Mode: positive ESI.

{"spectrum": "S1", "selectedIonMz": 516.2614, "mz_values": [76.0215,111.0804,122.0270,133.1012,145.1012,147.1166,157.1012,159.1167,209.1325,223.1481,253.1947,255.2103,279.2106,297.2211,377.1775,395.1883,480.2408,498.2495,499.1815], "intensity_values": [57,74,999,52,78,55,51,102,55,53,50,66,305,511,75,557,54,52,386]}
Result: C25H42NO8S+; most likely C25H41NO8S as [M+H]+. No structure assigned. This scan alone may not settle the call. Confidence 0.72. Elutes at 10.7 min.
Peak assignments: 480.2408 = C25H38NO6S+; 395.1883 = C21H31O5S+; 297.2211 = C21H29O+; 279.2106 = C21H27+; 255.2103 = C19H27+; 253.1947 = C19H25+; 223.1481 = C17H19+; 209.1325 = C16H17+; 159.1167 = C12H15+; 157.1012 = C12H13+; 147.1166 = C11H15+; 145.1012 = C11H13+; 133.1012 = C10H13+; 122.0270 = C3H8NO2S+; 111.0804 = C7H11O+; 76.0215 = C2H6NS+

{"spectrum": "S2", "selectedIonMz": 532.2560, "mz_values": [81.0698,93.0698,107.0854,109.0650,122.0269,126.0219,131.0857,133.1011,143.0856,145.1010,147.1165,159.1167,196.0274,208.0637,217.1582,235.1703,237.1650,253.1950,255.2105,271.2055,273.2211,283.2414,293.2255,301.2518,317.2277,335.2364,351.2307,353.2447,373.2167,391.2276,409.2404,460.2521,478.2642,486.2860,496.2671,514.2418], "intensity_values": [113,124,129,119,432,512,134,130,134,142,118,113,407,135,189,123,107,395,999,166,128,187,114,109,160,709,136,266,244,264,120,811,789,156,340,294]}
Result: Low-mass fragments fit 159.1167 C12H15+, 147.1165 C11H15+, 145.1010 C11H13+, 143.0856 C11H11+, 133.1011 C10H13+, 131.0857 C10H11+, 109.0650 C7H9O+, 107.0854 C8H11+, 93.0698 C7H9+, 81.0698 C6H9+. Elutes at 10.7 min.

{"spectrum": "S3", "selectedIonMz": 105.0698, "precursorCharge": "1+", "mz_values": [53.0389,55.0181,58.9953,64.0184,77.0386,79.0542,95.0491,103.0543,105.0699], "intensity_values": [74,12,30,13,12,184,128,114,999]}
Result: Composition C8H9+; not identified further. Elutes at 10.5 min.

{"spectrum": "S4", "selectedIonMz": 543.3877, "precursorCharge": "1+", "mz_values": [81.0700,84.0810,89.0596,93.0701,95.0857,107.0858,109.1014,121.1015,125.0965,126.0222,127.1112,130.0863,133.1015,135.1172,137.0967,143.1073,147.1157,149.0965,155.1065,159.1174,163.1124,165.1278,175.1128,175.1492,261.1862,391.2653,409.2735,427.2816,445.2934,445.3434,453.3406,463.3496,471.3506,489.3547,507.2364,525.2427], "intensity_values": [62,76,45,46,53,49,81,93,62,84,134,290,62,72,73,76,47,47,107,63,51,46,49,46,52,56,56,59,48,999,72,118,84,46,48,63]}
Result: C30H55O8+; most likely C30H54O8 as [M+H]+. No structure assigned. Some main peaks are unassigned, so the spectrum may be mixed. Elutes at 10.5 min.

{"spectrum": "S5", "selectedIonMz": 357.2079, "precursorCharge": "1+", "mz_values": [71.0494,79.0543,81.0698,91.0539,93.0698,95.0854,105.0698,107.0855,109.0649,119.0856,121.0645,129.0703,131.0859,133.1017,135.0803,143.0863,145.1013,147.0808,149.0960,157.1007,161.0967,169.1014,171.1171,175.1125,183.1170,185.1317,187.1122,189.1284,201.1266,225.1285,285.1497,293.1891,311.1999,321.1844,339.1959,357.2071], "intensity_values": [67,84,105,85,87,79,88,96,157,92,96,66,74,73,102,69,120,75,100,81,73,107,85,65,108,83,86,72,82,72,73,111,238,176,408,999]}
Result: Best ion formula, uncertain: C22H29O4+. Confidence 0.78. Elutes at 10.3 min.
Peak assignments: 357.2071 = C22H29O4+ precursor; 339.1959 = C22H27O3+; 321.1844 = C22H25O2+; 311.1999 = C21H27O2+; 293.1891 = C21H25O+; 201.1266 = C14H17O+; 187.1122 = C13H15O+; 185.1317 = C14H17+; 183.1170 = C14H15+; 175.1125 = C12H15O+; 171.1171 = C13H15+; 169.1014 = C13H13+; 161.0967 = C11H13O+; 157.1007 = C12H13+; 149.0960 = C10H13O+; 147.0808 = C10H11O+; 145.1013 = C11H13+; 143.0863 = C11H11+; 135.0803 = C9H11O+; 133.1017 = C10H13+; 131.0859 = C10H11+; 129.0703 = C10H9+; 121.0645 = C8H9O+; 119.0856 = C9H11+; 109.0649 = C7H9O+; 107.0855 = C8H11+; 105.0698 = C8H9+; 95.0854 = C7H11+; 93.0698 = C7H9+; 91.0539 = C7H7+; 81.0698 = C6H9+; 79.0543 = C6H7+; 71.0494 = C4H7O+

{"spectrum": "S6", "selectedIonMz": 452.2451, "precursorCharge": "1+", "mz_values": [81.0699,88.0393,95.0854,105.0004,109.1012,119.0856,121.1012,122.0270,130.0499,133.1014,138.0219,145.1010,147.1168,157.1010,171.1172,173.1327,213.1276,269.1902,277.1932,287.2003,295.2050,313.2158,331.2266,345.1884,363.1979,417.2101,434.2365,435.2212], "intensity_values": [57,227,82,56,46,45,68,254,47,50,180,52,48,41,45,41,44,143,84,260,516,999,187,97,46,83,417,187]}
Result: Best ion formula, uncertain: C24H38NO5S+. Confidence 0.76. Elutes at 10.6 min.
Peak assignments: 435.2212 = C24H35O5S+; 434.2365 = C24H36NO4S+; 417.2101 = C24H33O4S+; 363.1979 = C21H31O3S+; 345.1884 = C21H29O2S+; 331.2266 = C21H31O3+; 313.2158 = C21H29O2+; 295.2050 = C21H27O+; 287.2003 = C19H27O2+; 269.1902 = C19H25O+; 213.1276 = C15H17O+; 173.1327 = C13H17+; 171.1172 = C13H15+; 157.1010 = C12H13+; 147.1168 = C11H15+; 145.1010 = C11H13+; 138.0219 = C3H8NO3S+; 133.1014 = C10H13+; 130.0499 = C5H8NO3+; 122.0270 = C3H8NO2S+; 121.1012 = C9H13+; 119.0856 = C9H11+; 109.1012 = C8H13+; 105.0004 = C3H5O2S+; 95.0854 = C7H11+; 88.0393 = C3H6NO2+; 81.0699 = C6H9+
Possible structures for C24H37NO5S [M+H]+ (probability): CC12CCC(O)CC1=CCC1C2CCC2(C)C1CC(SCC(N)C(=O)O)C2C(=O)CO (in silico) 0.10; other 0.90

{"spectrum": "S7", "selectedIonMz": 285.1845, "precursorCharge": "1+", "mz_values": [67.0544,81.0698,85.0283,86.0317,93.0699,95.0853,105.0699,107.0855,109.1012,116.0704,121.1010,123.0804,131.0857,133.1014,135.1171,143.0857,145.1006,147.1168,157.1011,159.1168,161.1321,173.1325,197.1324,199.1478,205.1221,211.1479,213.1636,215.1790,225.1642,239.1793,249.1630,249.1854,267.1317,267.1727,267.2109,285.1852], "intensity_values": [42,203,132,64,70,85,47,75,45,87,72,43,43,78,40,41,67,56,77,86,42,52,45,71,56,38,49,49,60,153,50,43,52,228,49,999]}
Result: Composition C19H25O2+; not identified further. Confidence 1.00. Elutes at 10.7 min.
Peak assignments: 285.1852 = C19H25O2+ precursor; 249.1630 = C19H21+; 239.1793 = C18H23+; 225.1642 = C17H21+; 215.1790 = C16H23+; 213.1636 = C16H21+; 211.1479 = C16H19+; 205.1221 = C13H17O2+; 199.1478 = C15H19+; 197.1324 = C15H17+; 173.1325 = C13H17+; 161.1321 = C12H17+; 159.1168 = C12H15+; 157.1011 = C12H13+; 147.1168 = C11H15+; 145.1006 = C11H13+; 143.0857 = C11H11+; 135.1171 = C10H15+; 133.1014 = C10H13+; 131.0857 = C10H11+; 123.0804 = C8H11O+; 121.1010 = C9H13+; 109.1012 = C8H13+; 107.0855 = C8H11+; 105.0699 = C8H9+; 95.0853 = C7H11+; 93.0699 = C7H9+; 85.0283 = C4H5O2+; 81.0698 = C6H9+; 67.0544 = C5H7+

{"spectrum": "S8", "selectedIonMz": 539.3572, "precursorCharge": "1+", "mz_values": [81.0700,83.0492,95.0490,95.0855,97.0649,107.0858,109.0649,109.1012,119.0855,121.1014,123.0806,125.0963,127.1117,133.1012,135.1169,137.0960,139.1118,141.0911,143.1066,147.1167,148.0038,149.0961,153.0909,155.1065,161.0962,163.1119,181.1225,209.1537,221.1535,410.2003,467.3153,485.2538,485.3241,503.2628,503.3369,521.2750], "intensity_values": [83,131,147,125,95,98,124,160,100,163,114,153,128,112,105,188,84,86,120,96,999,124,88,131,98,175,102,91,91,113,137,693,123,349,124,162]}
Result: Losses from the precursor: 2 H2O to 503.3369. Low-mass fragments fit 163.1119 C11H15O+, 155.1065 C9H15O2+, 149.0961 C10H13O+, 147.1167 C11H15+, 143.1066 C8H15O2+, 141.0911 C8H13O2+, 139.1118 C9H15O+, 137.0960 C9H13O+, 135.1169 C10H15+, 133.1012 C10H13+, 127.1117 C8H15O+, 125.0963 C8H13O+, 123.0806 C8H11O+, 121.1014 C9H13+, 119.0855 C9H11+, 109.1012 C8H13+, 109.0649 C7H9O+, 107.0858 C8H11+, 97.0649 C6H9O+, 95.0855 C7H11+, 95.0490 C6H7O+, 83.0492 C5H7O+, 81.0700 C6H9+. Elutes at 10.4 min.

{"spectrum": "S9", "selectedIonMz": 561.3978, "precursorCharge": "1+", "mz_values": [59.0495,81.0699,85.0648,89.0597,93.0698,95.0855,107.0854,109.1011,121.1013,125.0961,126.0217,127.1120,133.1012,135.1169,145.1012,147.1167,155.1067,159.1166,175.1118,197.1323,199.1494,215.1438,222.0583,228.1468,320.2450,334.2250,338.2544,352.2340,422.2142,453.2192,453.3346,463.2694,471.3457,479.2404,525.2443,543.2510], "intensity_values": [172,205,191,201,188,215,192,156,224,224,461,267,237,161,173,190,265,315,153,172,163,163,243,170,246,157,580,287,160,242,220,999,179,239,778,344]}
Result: Low-mass fragments fit 159.1166 C12H15+, 155.1067 C9H15O2+, 147.1167 C11H15+, 145.1012 C11H13+, 135.1169 C10H15+, 133.1012 C10H13+, 127.1120 C8H15O+, 125.0961 C8H13O+, 121.1013 C9H13+, 109.1011 C8H13+, 107.0854 C8H11+, 95.0855 C7H11+, 93.0698 C7H9+, 89.0597 C4H9O2+, 85.0648 C5H9O+, 81.0699 C6H9+, 59.0495 C3H7O+. Possible markers: 89.0597 (polyethylene glycol unit). Elutes at 10.6 min.

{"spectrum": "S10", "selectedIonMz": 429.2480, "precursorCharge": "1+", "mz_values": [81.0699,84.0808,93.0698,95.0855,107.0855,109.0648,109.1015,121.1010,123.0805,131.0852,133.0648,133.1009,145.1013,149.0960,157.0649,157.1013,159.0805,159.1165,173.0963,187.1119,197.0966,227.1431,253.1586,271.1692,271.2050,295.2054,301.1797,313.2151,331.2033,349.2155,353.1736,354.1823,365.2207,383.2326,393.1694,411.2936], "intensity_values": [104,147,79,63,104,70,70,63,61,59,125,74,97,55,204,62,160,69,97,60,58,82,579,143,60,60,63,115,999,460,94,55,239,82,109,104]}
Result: Low-mass fragments fit 159.1165 C12H15+, 157.1013 C12H13+, 149.0960 C10H13O+, 145.1013 C11H13+, 133.1009 C10H13+, 131.0852 C10H11+, 123.0805 C8H11O+, 121.1010 C9H13+, 109.1015 C8H13+, 109.0648 C7H9O+, 107.0855 C8H11+, 95.0855 C7H11+, 93.0698 C7H9+, 84.0808 C5H10N+, 81.0699 C6H9+. Elutes at 10.7 min.

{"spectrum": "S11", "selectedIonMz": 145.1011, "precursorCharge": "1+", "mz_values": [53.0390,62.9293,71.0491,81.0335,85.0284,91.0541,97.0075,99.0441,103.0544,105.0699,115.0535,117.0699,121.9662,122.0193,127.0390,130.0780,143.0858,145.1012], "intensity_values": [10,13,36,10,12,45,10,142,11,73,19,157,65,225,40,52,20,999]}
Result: Best ion formula, uncertain: C11H13+. Elutes at 10.5 min.

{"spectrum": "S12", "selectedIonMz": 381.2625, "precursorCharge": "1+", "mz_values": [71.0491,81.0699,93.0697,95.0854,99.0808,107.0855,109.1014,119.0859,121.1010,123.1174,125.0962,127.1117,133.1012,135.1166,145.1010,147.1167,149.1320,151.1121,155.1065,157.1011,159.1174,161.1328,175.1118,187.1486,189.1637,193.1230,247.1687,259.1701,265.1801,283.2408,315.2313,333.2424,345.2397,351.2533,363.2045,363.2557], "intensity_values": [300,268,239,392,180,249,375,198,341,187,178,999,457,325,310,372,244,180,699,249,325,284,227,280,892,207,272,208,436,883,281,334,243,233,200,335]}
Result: C22H37O5+; most likely C22H36O5 as [M+H]+. No structure assigned. Confidence 0.73. Elutes at 10.6 min.
Peak assignments: 351.2533 = C21H35O4+; 333.2424 = C21H33O3+; 315.2313 = C21H31O2+; 265.1801 = C16H25O3+; 247.1687 = C16H23O2+; 193.1230 = C12H17O2+; 189.1637 = C14H21+; 187.1486 = C14H19+; 175.1118 = C12H15O+; 161.1328 = C12H17+; 159.1174 = C12H15+; 157.1011 = C12H13+; 155.1065 = C9H15O2+; 151.1121 = C10H15O+; 149.1320 = C11H17+; 147.1167 = C11H15+; 145.1010 = C11H13+; 135.1166 = C10H15+; 133.1012 = C10H13+; 127.1117 = C8H15O+; 125.0962 = C8H13O+; 123.1174 = C9H15+; 121.1010 = C9H13+; 119.0859 = C9H11+; 109.1014 = C8H13+; 107.0855 = C8H11+; 99.0808 = C6H11O+; 95.0854 = C7H11+; 93.0697 = C7H9+; 81.0699 = C6H9+; 71.0491 = C4H7O+

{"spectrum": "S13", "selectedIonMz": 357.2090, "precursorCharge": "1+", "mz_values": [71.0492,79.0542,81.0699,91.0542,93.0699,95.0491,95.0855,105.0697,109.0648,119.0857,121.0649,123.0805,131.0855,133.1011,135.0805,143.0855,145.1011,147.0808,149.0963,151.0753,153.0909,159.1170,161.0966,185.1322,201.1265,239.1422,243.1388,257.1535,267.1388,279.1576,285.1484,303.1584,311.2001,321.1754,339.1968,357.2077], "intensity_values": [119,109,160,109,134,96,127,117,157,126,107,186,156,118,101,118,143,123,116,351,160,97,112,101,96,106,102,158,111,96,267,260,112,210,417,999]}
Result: Low-mass fragments fit 159.1170 C12H15+, 149.0963 C10H13O+, 145.1011 C11H13+, 143.0855 C11H11+, 135.0805 C9H11O+, 133.1011 C10H13+, 131.0855 C10H11+, 123.0805 C8H11O+, 121.0649 C8H9O+, 119.0857 C9H11+, 109.0648 C7H9O+, 105.0697 C8H9+, 95.0855 C7H11+, 95.0491 C6H7O+, 93.0699 C7H9+, 91.0542 C7H7+, 81.0699 C6H9+, 79.0542 C6H7+, 71.0492 C4H7O+. Possible markers: 91.0542 (benzyl or tropylium). Elutes at 10.5 min.

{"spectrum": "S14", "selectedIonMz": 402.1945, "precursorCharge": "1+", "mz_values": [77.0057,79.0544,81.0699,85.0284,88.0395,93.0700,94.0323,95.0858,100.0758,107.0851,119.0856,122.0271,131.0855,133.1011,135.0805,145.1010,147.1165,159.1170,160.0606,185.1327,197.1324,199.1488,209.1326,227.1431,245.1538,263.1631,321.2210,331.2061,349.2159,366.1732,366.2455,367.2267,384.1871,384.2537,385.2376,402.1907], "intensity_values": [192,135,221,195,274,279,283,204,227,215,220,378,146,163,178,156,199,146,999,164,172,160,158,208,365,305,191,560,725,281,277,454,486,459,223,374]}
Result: Losses from the precursor: 2 H2O to 366.1732. Low-mass fragments fit 160.0606 C6H10NO4+, 159.1170 C12H15+, 147.1165 C11H15+, 145.1010 C11H13+, 135.0805 C9H11O+, 133.1011 C10H13+, 131.0855 C10H11+, 119.0856 C9H11+, 107.0851 C8H11+, 100.0758 C5H10NO+, 95.0858 C7H11+, 93.0700 C7H9+, 88.0395 C3H6NO2+, 85.0284 C4H5O2+, 81.0699 C6H9+, 79.0544 C6H7+. Elutes at 10.5 min.

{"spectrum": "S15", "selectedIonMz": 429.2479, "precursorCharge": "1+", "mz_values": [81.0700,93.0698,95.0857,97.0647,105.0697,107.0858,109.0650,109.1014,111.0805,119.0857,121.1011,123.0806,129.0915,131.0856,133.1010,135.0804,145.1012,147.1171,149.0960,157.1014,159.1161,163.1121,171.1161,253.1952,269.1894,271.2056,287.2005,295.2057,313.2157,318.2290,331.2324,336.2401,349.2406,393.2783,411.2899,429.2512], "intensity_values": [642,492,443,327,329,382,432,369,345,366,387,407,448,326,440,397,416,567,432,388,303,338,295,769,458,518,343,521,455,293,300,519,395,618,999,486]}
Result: Best ion formula, uncertain: C22H37O8+. Confidence 0.57. Elutes at 10.5 min.
Peak assignments: 429.2512 = C22H37O8+ precursor; 313.2157 = C21H29O2+; 295.2057 = C21H27O+; 287.2005 = C19H27O2+; 271.2056 = C19H27O+; 269.1894 = C19H25O+; 253.1952 = C19H25+; 171.1161 = C13H15+; 163.1121 = C11H15O+; 159.1161 = C12H15+; 157.1014 = C12H13+; 149.0960 = C10H13O+; 147.1171 = C11H15+; 145.1012 = C11H13+; 135.0804 = C9H11O+; 133.1010 = C10H13+; 131.0856 = C10H11+; 129.0915 = C7H13O2+; 123.0806 = C8H11O+; 121.1011 = C9H13+; 119.0857 = C9H11+; 111.0805 = C7H11O+; 109.1014 = C8H13+; 109.0650 = C7H9O+; 107.0858 = C8H11+; 105.0697 = C8H9+; 97.0647 = C6H9O+; 95.0857 = C7H11+; 93.0698 = C7H9+; 81.0700 = C6H9+

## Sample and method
Source: Homo sapiens
Method: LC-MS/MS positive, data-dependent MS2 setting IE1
Material: meconium
Project: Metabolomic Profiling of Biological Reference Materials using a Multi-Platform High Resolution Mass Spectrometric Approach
